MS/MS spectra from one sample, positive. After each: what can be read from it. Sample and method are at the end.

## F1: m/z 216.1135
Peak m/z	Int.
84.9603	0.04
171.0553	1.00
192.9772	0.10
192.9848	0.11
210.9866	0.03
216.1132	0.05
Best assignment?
Neutral losses: C2H7N to 171.0553. Candidate ion formulas, none certain: C12H14N3O+ (score 0.21, explains 36%). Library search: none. It comes off at 0.5 min.

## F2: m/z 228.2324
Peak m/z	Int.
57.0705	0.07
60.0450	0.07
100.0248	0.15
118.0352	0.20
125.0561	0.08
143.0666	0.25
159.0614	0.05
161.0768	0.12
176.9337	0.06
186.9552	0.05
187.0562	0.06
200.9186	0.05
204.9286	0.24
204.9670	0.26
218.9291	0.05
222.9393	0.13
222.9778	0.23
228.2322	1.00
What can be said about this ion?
Tentative composition C14H30NO+. This scan alone may not settle the call. Some main peaks are unassigned, so the spectrum may be mixed. It comes off at 0.5 min.

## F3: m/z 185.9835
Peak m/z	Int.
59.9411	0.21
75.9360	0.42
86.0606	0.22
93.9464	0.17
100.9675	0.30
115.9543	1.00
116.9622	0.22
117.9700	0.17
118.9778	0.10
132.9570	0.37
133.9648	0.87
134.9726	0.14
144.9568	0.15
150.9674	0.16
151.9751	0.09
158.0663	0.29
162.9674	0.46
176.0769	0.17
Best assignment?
Reads as inorganic or metal-containing ion. It comes off at 0.5 min.

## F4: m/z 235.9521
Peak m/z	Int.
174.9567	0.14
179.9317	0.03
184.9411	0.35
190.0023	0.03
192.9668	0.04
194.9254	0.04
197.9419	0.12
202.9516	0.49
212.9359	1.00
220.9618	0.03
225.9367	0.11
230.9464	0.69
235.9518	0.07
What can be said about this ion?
Reads as inorganic or metal-containing ion. It comes off at 0.5 min.

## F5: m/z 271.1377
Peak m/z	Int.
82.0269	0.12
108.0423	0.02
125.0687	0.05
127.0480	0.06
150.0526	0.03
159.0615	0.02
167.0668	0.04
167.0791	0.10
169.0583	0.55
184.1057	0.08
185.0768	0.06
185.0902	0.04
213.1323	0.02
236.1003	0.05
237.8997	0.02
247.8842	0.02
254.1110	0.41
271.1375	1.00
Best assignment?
Likely Negamycin, CN(CC(=O)O)NC(=O)CC(N)CC(O)CN (C9H20N4O4, [M+Na]+). It comes off at 0.6 min.
Ranked candidates for C9H20N4O4 [M+Na]+: Negamycin, CN(CC(=O)O)NC(=O)CC(N)CC(O)CN 0.75; something else 0.25
Annotated peaks: m/z 82.0269 C2H5NNaO+; m/z 125.0687 C4H10N2NaO+; m/z 127.0480 C3H8N2NaO2+; m/z 150.0526 C6H9NNaO2+; m/z 167.0791 C6H12N2NaO2+; m/z 169.0583 C5H10N2NaO3+; m/z 184.1057 C6H15N3NaO2+ (C3H5NO2 lost); m/z 185.0902 C6H14N2NaO3+ (C3H6N2O lost); m/z 213.1323 C7H18N4NaO2+ (C2H2O2 lost); m/z 254.1110 C9H17N3NaO4+ (NH3 lost); m/z 271.1375 precursor

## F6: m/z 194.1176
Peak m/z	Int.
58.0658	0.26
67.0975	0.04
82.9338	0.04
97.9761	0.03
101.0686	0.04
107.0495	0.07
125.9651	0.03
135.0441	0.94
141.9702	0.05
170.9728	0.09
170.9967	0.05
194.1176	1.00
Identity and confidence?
[M]+ of C11H16NO2; best candidate, uncertain: (4-carboxyphenyl)methyl-trimethylazanium, C[N+](C)(C)Cc1ccc(C(=O)O)cc1. It comes off at 0.6 min.
Ranked candidates for C11H16NO2 [M]+: (4-carboxyphenyl)methyl-trimethylazanium, C[N+](C)(C)Cc1ccc(C(=O)O)cc1 0.56; (3-carboxyphenyl)methyl-trimethylazanium, C[N+](C)(C)Cc1cccc(C(=O)O)c1 0.06; something else 0.38
Annotated peaks: m/z 58.0658 C3H8N+; m/z 107.0495 C7H7O+ (C4H9NO lost); m/z 135.0441 C8H7O2+ (C3H9N lost); m/z 194.1176 precursor

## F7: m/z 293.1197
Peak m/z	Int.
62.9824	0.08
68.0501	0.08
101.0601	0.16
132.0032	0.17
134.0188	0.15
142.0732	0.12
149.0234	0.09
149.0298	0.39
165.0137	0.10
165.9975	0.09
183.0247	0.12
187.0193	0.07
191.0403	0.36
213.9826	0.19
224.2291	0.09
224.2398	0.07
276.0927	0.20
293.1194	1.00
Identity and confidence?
Neutral losses: NH3 to 276.0927. Small ions: 101.0601 C5H9O2+. No confident formula. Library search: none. It comes off at 0.6 min.

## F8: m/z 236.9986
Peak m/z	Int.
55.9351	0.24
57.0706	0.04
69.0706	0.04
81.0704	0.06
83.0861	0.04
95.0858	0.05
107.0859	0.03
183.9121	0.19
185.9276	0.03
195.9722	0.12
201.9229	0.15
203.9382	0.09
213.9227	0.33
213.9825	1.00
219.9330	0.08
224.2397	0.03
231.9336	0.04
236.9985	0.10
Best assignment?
Reads as inorganic or metal-containing ion. It comes off at 0.6 min.

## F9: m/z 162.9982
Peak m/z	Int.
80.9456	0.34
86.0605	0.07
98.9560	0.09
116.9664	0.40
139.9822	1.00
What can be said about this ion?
Reads as inorganic or metal-containing ion. It comes off at 0.6 min.

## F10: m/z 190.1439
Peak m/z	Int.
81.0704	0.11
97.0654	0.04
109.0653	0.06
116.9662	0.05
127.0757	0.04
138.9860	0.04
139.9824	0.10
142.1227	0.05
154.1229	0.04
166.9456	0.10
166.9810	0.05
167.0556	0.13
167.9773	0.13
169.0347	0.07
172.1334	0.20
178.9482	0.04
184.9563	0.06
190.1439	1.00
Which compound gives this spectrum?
Likely formula C9H19NO3 ([M+H]+, ion C9H20NO3+). It comes off at 0.6 min.

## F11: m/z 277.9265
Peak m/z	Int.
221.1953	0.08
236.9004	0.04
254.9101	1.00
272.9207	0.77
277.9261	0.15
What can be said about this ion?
Reads as inorganic or metal-containing ion. It comes off at 0.6 min.

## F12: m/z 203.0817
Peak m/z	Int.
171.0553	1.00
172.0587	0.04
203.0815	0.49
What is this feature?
Likely formula C11H10N2O2 ([M+H]+, ion C11H11N2O2+). It comes off at 0.6 min.
Annotated peaks: m/z 171.0553 C10H7N2O+ (CH4O lost); m/z 203.0815 precursor

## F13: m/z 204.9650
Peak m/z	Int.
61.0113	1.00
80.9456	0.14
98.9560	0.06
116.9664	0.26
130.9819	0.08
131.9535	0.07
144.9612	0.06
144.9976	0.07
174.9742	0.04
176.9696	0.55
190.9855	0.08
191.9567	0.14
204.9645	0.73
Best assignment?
Reads as inorganic or metal-containing ion. It comes off at 0.6 min.

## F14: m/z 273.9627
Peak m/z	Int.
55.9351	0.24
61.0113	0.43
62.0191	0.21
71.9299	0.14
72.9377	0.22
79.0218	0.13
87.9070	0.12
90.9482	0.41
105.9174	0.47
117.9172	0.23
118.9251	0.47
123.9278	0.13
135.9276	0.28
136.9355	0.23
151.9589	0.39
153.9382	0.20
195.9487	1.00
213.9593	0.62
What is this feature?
Reads as inorganic or metal-containing ion. It comes off at 0.6 min.

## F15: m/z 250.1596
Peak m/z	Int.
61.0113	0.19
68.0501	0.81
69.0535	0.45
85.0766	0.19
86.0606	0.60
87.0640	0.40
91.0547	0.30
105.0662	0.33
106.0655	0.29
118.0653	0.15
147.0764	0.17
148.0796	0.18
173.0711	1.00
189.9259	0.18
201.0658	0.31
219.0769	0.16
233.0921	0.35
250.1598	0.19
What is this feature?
Small ions: 118.0653 C8H8N+, 106.0655 C7H8N+, 105.0662 C3H9N2O2+, 91.0547 C7H7+, 86.0606 C4H8NO+, 85.0766 C4H9N2+. No confident formula. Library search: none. It comes off at 0.7 min.

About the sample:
MS platform: Q Exactive HF
Preparation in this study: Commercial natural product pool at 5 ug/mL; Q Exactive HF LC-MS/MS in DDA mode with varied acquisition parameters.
Dose: 5 ug/mL
Method: DDA, MS2 resolution 30K
Material: commercial natural products pool
Study: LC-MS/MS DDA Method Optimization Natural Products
